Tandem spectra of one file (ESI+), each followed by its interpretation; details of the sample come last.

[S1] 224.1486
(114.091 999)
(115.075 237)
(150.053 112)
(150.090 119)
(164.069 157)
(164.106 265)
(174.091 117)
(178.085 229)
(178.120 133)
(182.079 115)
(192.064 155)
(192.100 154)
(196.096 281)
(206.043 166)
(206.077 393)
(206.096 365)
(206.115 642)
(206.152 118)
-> No annotation. Retention time: 1.9 min.

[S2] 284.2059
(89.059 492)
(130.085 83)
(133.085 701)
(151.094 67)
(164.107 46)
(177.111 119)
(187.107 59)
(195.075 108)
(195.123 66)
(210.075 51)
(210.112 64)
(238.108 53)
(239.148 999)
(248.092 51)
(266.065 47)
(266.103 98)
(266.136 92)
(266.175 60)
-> Ion C12H30NO6+, likely [M+NH4]+ of C12H26O6; structure open. Confidence 0.89. Retention time: 1.7 min.
Chance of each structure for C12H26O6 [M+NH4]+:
- 3,6,9,12,15-Pentaoxaheptadecan-1-ol, CCOCCOCCOCCOCCOCCO (41%)
- something else (59%)
Peak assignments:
- 239.148 C10H23O6+ (loss of C2H7N)
- 133.085 C6H13O3+
- 89.059 C4H9O2+

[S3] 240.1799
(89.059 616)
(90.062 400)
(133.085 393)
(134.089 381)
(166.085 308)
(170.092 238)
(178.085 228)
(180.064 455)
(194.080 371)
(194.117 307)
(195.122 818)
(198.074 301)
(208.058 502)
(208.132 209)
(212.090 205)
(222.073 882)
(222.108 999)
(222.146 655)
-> The ion is C10H26NO5+. This scan alone may not settle the call. Retention time: 1.3 min.

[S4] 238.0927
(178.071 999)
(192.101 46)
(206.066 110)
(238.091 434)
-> Best ion formula, uncertain: C9H12N5O3+. Confidence 0.67. Retention time: 1.8 min.
Chance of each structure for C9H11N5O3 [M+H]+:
- COC(=O)C(C)Nc1nc2nc[nH]c2c(=O)[nH]1 (in silico) (14%)
- something else (86%)
Peak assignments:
- 238.091 precursor
- 206.066 C8H8N5O2+ (loss of CH4O)
- 178.071 C7H8N5O+ (loss of C2H4O2)

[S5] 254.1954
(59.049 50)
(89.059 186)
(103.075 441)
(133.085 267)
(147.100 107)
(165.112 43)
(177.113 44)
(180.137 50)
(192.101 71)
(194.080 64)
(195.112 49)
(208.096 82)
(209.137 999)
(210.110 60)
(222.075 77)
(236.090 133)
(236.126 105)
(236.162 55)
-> Ion C11H28NO5+, likely [M+NH4]+ of C11H24O5; structure open. Confidence 0.80. Retention time: 2.5 min.
Chance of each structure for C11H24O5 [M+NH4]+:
- 1-[2-[2-(2-ethoxyethoxy)ethoxy]ethoxy]-2-methoxyethane, CCOCCOCCOCCOCCOC (15%)
- something else (85%)
Peak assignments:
- 209.137 C9H21O5+ (loss of C2H7N)
- 133.085 C6H13O3+
- 103.075 C5H11O2+
- 89.059 C4H9O2+
- 59.049 C3H7O+

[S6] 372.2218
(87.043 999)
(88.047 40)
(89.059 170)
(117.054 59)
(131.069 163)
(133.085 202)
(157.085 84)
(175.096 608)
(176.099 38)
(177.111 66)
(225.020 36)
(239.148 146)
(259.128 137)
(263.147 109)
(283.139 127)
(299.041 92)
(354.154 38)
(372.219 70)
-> Ion C15H34NO9+, likely [M+NH4]+ of C15H30O9; structure open. Confidence 0.83. Retention time: 2.8 min.
Chance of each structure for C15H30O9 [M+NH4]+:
- O=C(O)CCOCCOCCOCCOCCOCCOCCO (33%)
- something else (67%)
Peak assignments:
- 372.219 precursor
- 263.147 C12H23O6+
- 239.148 C10H23O6+
- 177.111 C8H17O4+
- 175.096 C8H15O4+
- 157.085 C8H13O3+
- 133.085 C6H13O3+
- 131.069 C6H11O3+
- 117.054 C5H9O3+
- 89.059 C4H9O2+
- 87.043 C4H7O2+

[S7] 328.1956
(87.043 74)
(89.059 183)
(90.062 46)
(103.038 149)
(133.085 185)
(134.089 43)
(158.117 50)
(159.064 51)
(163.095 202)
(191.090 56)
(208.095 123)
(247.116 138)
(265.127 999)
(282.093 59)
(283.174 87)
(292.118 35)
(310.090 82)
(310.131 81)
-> Best ion formula, uncertain: C13H30NO8+. Confidence 0.59. Retention time: 1.8 min.
Peak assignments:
- 283.174 C12H27O7+ (loss of CH3NO)
- 265.127 C11H21O7+ (loss of C2H9NO)
- 247.116 C11H19O6+ (loss of C2H11NO2)
- 163.095 C7H15O4+
- 159.064 C7H11O4+
- 158.117 C8H16NO2+
- 133.085 C6H13O3+
- 103.038 C4H7O3+
- 89.059 C4H9O2+
- 87.043 C4H7O2+

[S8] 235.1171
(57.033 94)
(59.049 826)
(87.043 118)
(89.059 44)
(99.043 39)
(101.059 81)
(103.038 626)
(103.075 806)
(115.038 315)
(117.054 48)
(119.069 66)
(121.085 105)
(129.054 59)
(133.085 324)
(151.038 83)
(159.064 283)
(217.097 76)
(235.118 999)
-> Formula candidates: C10H19O6+ 0.89. The first would be C10H18O6 as [M+H]+. Under C10H19O6+: peaks explained: 159.064 C7H11O4+, 151.038 C8H7O3+, 133.085 C6H13O3+, 129.054 C6H9O3+, 121.085 C5H13O3+, 119.069 C5H11O3+, 117.054 C5H9O3+, 115.038 C5H7O3+, 103.075 C5H11O2+, 103.038 C4H7O3+, 101.059 C5H9O2+, 99.043 C5H7O2+, 89.059 C4H9O2+, 87.043 C4H7O2+, 59.049 C3H7O+, 57.033 C3H5O+. Precursor loses C5H8O4 to 103.075. Retention time: 2.2 min.

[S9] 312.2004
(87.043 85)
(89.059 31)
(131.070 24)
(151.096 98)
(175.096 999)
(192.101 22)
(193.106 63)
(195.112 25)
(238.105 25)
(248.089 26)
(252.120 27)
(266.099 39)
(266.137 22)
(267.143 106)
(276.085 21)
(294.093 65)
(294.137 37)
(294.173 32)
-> Best ion formula, uncertain: C13H30NO7+. Retention time: 2.1 min.

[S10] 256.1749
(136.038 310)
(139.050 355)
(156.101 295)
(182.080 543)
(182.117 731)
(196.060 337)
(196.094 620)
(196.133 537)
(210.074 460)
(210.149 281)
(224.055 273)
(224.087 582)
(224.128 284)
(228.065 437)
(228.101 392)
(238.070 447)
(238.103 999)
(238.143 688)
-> Best ion formula, uncertain: C10H26NO6+. This ion alone may not settle the call. Retention time: 2.2 min.

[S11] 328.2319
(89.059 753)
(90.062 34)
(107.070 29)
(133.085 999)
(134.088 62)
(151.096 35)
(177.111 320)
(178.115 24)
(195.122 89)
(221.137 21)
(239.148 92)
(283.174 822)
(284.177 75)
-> Tentatively CCOCCOCCOCCOCCOCCOCCO (C14H30O7, [M+NH4]+). Confidence 0.62. Retention time: 2.6 min.
Chance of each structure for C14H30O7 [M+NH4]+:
- CCOCCOCCOCCOCCOCCOCCO (62%)
- something else (38%)
Peak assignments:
- 283.174 C12H27O7+ (loss of C2H7N)
- 239.148 C10H23O6+ (loss of C4H11NO)
- 195.122 C8H19O5+
- 177.111 C8H17O4+
- 133.085 C6H13O3+
- 89.059 C4H9O2+

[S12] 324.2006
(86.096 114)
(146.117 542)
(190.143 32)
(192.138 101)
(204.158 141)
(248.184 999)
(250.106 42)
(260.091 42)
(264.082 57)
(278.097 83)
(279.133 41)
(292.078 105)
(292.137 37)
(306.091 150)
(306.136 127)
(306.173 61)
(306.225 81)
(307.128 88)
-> Formula candidates: C14H30NO7+ 0.43. Low-mass fragments fit 146.117 C7H16NO2+, 86.096 C5H12N+. Retention time: 2.0 min.

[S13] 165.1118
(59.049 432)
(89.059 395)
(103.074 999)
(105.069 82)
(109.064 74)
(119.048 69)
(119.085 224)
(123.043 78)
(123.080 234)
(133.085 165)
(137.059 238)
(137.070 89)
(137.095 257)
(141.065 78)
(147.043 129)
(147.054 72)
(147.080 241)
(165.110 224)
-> Tentatively Triethylene glycol monomethyl ether, COCCOCCOCCO (C7H16O4, [M+H]+). Likely class: Organooxygen compounds. Confidence 0.64. Retention time: 1.9 min.
Chance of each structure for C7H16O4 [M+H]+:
- Triethylene glycol monomethyl ether, COCCOCCOCCO (64%)
- 1-[1-(1-methoxyethoxy)ethoxy]ethanol, COC(C)OC(C)OC(C)O (3%)
- something else (33%)
Peak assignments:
- 165.110 precursor
- 133.085 C6H13O3+ (loss of CH4O)
- 103.074 C5H11O2+ (loss of C2H6O2)
- 89.059 C4H9O2+ (loss of C3H8O2)
- 59.049 C3H7O+

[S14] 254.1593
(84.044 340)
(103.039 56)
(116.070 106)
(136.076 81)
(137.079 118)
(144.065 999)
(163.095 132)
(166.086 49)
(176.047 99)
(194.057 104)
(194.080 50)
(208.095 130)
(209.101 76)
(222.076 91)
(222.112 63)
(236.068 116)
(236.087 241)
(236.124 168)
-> The ion is C10H24NO6+. This scan alone may not settle the call. Retention time: 1.5 min.

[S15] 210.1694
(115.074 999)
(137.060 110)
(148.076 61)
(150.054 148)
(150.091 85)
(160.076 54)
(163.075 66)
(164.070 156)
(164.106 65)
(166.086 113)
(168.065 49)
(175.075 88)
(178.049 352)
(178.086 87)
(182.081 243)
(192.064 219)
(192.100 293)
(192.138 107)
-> Best ion formula, uncertain: C9H24NO4+. This ion alone may not settle the call. Retention time: 1.9 min.

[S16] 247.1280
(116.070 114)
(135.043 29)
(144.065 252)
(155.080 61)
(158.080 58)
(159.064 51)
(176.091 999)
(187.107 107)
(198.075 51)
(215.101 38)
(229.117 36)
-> Tentatively dimethyl (2R)-2-[[(2S)-2-aminopropanoyl]amino]pentanedioate, COC(=O)CCC(NC(=O)C(C)N)C(=O)OC or a related isomer (C10H18N2O5, [M+H]+). Confidence 0.63. Retention time: 1.5 min.
Chance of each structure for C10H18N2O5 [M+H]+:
- dimethyl (2R)-2-[[(2S)-2-aminopropanoyl]amino]pentanedioate, COC(=O)CCC(NC(=O)C(C)N)C(=O)OC (63%)
- something else (37%)
Peak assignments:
- 198.075 C9H12NO4+ (loss of CH7NO)
- 187.107 C8H15N2O3+ (loss of C2H4O2)
- 176.091 C7H14NO4+ (loss of C3H5NO)
- 159.064 C7H11O4+ (loss of C3H8N2O)
- 158.080 C7H12NO3+ (loss of C3H7NO2)
- 155.080 C7H11N2O2+ (loss of C3H8O3)
- 144.065 C6H10NO3+
- 116.070 C5H10NO2+

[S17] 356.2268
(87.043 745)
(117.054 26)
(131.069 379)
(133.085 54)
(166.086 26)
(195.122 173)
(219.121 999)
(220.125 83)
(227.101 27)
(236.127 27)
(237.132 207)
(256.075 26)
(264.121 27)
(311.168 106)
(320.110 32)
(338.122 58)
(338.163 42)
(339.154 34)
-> Ion C15H34NO8+, likely [M+NH4]+ of C15H30O8; structure open. This scan alone may not settle the call. Confidence 0.72. Retention time: 2.5 min.
Chance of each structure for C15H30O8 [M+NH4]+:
- COCCOCCOCCOCCOCCOCCC(=O)OC (11%)
- something else (89%)
Peak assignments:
- 311.168 C13H27O8+ (loss of C2H7N)
- 237.132 C10H21O6+
- 195.122 C8H19O5+
- 133.085 C6H13O3+
- 131.069 C6H11O3+
- 87.043 C4H7O2+

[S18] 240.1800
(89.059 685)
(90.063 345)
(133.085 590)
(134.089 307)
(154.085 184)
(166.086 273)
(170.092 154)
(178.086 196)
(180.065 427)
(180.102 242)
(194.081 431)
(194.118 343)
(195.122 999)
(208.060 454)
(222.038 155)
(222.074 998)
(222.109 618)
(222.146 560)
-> The ion is C10H26NO5+. This scan alone may not settle the call. Retention time: 1.3 min.

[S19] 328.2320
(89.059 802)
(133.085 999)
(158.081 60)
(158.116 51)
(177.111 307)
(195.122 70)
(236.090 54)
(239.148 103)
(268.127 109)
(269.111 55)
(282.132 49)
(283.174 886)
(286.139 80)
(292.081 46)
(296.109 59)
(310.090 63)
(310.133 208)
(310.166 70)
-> Tentatively CCOCCOCCOCCOCCOCCOCCO (C14H30O7, [M+NH4]+). Confidence 0.59. Retention time: 2.3 min.
Chance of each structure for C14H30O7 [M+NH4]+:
- CCOCCOCCOCCOCCOCCOCCO (59%)
- something else (41%)
Peak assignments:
- 283.174 C12H27O7+ (loss of C2H7N)
- 239.148 C10H23O6+ (loss of C4H11NO)
- 195.122 C8H19O5+
- 177.111 C8H17O4+
- 158.116 C8H16NO2+
- 158.081 C7H12NO3+
- 133.085 C6H13O3+
- 89.059 C4H9O2+

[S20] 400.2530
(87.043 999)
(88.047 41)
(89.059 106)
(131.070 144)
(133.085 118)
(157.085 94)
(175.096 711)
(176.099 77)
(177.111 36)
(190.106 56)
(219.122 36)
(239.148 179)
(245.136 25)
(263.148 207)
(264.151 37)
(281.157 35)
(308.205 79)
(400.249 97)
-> Ion C17H38NO9+, likely [M+NH4]+ of C17H34O9; structure open. Confidence 0.81. Retention time: 2.8 min.
Peak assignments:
- 400.249 precursor
- 308.205 C14H30NO6+ (loss of C3H8O3)
- 239.148 C10H23O6+
- 190.106 C8H16NO4+
- 175.096 C8H15O4+
- 157.085 C8H13O3+
- 133.085 C6H13O3+
- 131.070 C6H11O3+
- 89.059 C4H9O2+
- 87.043 C4H7O2+

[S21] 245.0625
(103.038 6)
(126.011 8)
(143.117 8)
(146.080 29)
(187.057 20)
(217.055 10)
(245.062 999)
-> Low-mass fragments fit 103.038 C4H7O3+. Retention time: 1.6 min.

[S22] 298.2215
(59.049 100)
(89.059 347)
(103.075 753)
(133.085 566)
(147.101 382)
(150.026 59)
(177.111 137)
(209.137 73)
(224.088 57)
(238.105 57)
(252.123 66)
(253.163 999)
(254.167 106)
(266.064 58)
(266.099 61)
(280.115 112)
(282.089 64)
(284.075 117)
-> Best ion formula, uncertain: C13H32NO6+. Confidence 0.57. Retention time: 3.0 min.
Peak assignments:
- 253.163 C11H25O6+ (loss of C2H7N)
- 209.137 C9H21O5+ (loss of C4H11NO)
- 147.101 C7H15O3+
- 133.085 C6H13O3+
- 103.075 C5H11O2+
- 89.059 C4H9O2+
- 59.049 C3H7O+

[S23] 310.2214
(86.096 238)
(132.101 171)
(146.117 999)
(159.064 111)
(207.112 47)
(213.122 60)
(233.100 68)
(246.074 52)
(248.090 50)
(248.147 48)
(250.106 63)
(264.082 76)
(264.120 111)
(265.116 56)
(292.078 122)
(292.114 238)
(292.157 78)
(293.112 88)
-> Best ion formula, uncertain: C14H32NO6+. This ion alone may not settle the call. Confidence 0.58. Retention time: 2.0 min.
Peak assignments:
- 159.064 C7H11O4+
- 146.117 C7H16NO2+
- 132.101 C6H14NO2+
- 86.096 C5H12N+

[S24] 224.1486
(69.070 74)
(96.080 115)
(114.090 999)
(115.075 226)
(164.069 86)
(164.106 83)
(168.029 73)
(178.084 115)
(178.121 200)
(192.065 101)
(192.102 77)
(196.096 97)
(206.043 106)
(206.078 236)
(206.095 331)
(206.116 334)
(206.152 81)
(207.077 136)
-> Low-mass fragments fit 164.106 C10H14NO+, 69.070 C5H9+. Retention time: 2.0 min.

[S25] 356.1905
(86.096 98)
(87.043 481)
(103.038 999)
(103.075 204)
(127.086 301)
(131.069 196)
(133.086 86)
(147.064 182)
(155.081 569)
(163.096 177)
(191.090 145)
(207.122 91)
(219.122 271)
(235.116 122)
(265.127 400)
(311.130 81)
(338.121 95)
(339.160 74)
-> Ion C14H30NO9+, likely [M+NH4]+ of C14H26O9; structure open. This scan alone may not settle the call. Confidence 0.75. Retention time: 2.7 min.
Chance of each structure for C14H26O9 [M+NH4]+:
- CCOC(=O)COCCOCCOCCOCCOCC(=O)O (15%)
- something else (85%)
Peak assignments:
- 265.127 C11H21O7+ (loss of C3H9NO2)
- 235.116 C10H19O6+
- 219.122 C10H19O5+
- 207.122 C9H19O5+
- 191.090 C8H15O5+
- 163.096 C7H15O4+
- 147.064 C6H11O4+
- 133.086 C6H13O3+
- 131.069 C6H11O3+
- 103.075 C5H11O2+
- 103.038 C4H7O3+
- 87.043 C4H7O2+

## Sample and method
Source given for the study: environmental samples
Mass spectrometer: LTQ Orbitrap Elite
This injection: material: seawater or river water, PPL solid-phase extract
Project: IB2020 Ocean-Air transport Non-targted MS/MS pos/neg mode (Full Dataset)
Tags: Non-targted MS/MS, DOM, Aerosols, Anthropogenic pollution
